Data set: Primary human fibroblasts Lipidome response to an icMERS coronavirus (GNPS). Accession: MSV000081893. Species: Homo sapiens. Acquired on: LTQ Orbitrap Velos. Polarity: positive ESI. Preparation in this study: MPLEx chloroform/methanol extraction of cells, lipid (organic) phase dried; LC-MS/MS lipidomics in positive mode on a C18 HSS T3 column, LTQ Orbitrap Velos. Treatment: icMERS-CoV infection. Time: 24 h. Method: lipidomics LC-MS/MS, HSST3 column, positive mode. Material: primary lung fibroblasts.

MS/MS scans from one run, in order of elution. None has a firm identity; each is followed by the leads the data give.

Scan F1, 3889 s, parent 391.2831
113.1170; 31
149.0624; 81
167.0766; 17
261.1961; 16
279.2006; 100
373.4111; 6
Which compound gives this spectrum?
Ion formula probably C24H39O4+. A better scan would help confirm this. Much of the strong signal is not assigned to this ion.

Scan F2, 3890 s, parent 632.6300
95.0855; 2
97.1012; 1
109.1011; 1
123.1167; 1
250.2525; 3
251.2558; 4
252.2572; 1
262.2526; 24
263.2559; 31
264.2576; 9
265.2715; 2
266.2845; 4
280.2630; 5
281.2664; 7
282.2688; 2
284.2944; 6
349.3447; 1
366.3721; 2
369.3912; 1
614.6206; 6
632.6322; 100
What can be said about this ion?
Neutral losses: H2O to 614.6206. Small ions: 95.0855 C7H11+. Formula: undetermined. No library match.

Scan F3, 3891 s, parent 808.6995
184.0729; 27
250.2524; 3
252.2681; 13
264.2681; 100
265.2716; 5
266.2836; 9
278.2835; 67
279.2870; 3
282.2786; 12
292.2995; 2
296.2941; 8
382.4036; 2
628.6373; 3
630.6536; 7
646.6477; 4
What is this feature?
Ion C49H94NO7+, likely [M+H-H2O]+ of C49H95NO8; structure open. Estimated probability 0.81.
Annotated peaks: 252.2681 = C17H34N+; 264.2681 = C18H34N+; 266.2836 = C18H36N+; 278.2835 = C19H36N+; 282.2786 = C18H36NO+; 296.2941 = C19H38NO+; 630.6536 = C43H84NO+; 646.6477 = C43H84NO2+
